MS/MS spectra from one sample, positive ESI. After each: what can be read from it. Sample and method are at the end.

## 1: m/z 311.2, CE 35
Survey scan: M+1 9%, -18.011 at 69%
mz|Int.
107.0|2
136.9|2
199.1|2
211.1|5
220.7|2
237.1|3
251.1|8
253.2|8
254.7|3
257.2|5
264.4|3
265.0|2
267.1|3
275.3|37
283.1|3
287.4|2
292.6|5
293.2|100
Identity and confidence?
Tentative composition C18H31O4+. The call may need more than this one scan. (p = 0.81). Eluted at 3613 s.

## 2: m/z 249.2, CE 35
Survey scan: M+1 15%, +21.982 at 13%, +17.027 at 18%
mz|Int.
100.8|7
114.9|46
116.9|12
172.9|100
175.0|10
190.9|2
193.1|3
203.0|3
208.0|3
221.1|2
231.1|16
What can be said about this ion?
Tentative composition C13H29O4+. The call may need more than this one scan. Eluted at 3616 s.

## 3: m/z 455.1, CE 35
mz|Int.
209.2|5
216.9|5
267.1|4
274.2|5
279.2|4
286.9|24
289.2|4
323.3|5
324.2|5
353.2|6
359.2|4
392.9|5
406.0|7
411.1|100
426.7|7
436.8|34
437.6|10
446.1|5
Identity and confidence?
Tentative composition C22H24NaO9+. The call may need more than this one scan. Eluted at 3634 s.

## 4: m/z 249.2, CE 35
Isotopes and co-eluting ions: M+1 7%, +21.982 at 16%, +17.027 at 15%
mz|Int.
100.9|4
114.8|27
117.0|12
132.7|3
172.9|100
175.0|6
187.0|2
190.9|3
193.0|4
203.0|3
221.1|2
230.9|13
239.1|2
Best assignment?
Tentative composition C13H29O4+. The call may need more than this one scan. Eluted at 3647 s.

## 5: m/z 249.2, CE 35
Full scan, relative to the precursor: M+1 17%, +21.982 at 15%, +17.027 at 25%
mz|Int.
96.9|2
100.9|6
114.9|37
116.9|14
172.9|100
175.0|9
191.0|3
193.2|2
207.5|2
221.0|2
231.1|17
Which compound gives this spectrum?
Tentative composition C13H29O4+. The call may need more than this one scan. Eluted at 3653 s.

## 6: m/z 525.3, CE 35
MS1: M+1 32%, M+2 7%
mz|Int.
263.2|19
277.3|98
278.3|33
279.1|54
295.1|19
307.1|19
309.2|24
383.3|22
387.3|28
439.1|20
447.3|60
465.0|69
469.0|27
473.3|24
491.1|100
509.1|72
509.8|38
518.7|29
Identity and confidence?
Tentative composition C27H41O10+. The call may need more than this one scan. Eluted at 3711 s.

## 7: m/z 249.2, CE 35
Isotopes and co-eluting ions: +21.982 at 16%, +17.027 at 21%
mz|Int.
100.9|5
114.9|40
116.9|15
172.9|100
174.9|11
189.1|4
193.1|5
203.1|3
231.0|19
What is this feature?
Tentative composition C13H29O4+. The call may need more than this one scan. Eluted at 3712 s.

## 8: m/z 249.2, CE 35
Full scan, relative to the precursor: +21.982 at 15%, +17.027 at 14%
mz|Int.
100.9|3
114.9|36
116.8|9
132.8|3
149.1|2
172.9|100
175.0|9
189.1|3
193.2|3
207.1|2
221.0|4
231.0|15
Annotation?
Tentative composition C13H29O4+. The call may need more than this one scan. Eluted at 3714 s.

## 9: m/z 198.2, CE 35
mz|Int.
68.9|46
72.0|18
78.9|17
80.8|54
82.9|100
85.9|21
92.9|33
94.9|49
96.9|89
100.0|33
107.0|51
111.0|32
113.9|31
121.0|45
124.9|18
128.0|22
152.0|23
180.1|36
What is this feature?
Tentative composition C12H24NO+. The call may need more than this one scan. Eluted at 3721 s.

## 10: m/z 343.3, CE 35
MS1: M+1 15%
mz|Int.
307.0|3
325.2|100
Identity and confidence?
Tentative composition C20H39O2S+. The call may need more than this one scan. Eluted at 3724 s.

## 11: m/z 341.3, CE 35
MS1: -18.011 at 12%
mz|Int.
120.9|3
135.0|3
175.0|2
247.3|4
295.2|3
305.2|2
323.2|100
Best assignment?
Tentative composition C23H33O2+. The call may need more than this one scan. Eluted at 3729 s.

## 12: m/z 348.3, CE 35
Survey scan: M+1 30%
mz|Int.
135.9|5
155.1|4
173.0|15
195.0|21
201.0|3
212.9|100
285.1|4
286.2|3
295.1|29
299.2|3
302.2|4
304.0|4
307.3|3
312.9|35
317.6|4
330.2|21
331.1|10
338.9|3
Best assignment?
Tentative composition C18H38NO5+. The call may need more than this one scan. Eluted at 3732 s.

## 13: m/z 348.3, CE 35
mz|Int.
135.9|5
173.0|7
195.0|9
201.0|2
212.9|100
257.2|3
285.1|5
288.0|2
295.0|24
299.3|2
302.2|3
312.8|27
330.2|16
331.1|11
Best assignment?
Tentative composition C18H38NO5+. The call may need more than this one scan. Eluted at 3734 s.

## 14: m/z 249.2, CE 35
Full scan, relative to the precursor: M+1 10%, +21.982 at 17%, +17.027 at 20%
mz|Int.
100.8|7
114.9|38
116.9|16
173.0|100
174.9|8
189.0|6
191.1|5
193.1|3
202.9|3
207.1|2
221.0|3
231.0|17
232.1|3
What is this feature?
Tentative composition C13H29O4+. The call may need more than this one scan. Eluted at 3735 s.

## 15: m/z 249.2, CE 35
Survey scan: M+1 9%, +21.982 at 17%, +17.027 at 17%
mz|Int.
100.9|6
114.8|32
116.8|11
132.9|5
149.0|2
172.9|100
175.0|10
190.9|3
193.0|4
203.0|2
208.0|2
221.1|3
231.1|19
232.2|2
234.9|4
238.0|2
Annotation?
Tentative composition C13H29O4+. The call may need more than this one scan. Eluted at 3738 s.

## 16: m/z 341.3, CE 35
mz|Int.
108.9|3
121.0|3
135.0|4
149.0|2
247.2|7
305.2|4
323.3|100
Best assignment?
Tentative composition C23H33O2+. The call may need more than this one scan. Eluted at 3748 s.

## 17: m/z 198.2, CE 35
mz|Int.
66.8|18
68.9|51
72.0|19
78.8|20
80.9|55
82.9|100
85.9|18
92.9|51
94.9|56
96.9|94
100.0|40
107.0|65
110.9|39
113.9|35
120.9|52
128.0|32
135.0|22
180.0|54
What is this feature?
Tentative composition C12H24NO+. The call may need more than this one scan. Eluted at 3752 s.

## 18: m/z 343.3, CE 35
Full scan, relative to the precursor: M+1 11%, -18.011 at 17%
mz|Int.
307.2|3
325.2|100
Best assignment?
Tentative composition C20H39O2S+. The call may need more than this one scan. Eluted at 3752 s.

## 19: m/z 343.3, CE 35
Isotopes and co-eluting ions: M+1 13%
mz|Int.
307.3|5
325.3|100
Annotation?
Tentative composition C20H39O2S+. The call may need more than this one scan. (p = 0.63). Eluted at 3755 s.

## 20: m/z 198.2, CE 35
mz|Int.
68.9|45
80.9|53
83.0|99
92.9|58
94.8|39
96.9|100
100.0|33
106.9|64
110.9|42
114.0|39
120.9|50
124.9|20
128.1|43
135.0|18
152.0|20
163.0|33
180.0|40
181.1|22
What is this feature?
Tentative composition C12H24NO+. The call may need more than this one scan. Eluted at 3759 s.

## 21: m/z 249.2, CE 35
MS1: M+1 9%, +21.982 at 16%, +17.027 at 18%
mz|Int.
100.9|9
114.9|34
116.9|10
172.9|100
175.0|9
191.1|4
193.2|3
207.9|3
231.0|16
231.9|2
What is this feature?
Tentative composition C13H29O4+. The call may need more than this one scan. Eluted at 3766 s.

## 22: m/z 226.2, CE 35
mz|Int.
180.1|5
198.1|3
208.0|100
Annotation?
Tentative composition C13H24NO2+. The call may need more than this one scan. Eluted at 3767 s.

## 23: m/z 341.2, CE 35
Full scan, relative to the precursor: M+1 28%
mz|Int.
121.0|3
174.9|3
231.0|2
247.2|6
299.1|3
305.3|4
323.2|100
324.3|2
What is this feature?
Tentative composition C23H33O2+. The call may need more than this one scan. Eluted at 3771 s.

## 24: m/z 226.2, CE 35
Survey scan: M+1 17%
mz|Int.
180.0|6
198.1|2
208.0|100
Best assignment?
Tentative composition C13H24NO2+. The call may need more than this one scan. Eluted at 3775 s.

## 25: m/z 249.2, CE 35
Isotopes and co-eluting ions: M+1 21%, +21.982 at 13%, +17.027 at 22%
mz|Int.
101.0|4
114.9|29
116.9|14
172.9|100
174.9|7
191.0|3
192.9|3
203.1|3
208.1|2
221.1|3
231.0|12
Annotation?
Tentative composition C13H29O4+. The call may need more than this one scan. Eluted at 3776 s.

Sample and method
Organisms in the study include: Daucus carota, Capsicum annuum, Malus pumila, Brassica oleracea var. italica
MS platform: LTQ-FT (Thermo Fisher Scientific)
Sample metadata: organism: Brassica rapa var. pekinensis; isolate: KDRI2022_SE62_KP005; tissue: shoot
Title: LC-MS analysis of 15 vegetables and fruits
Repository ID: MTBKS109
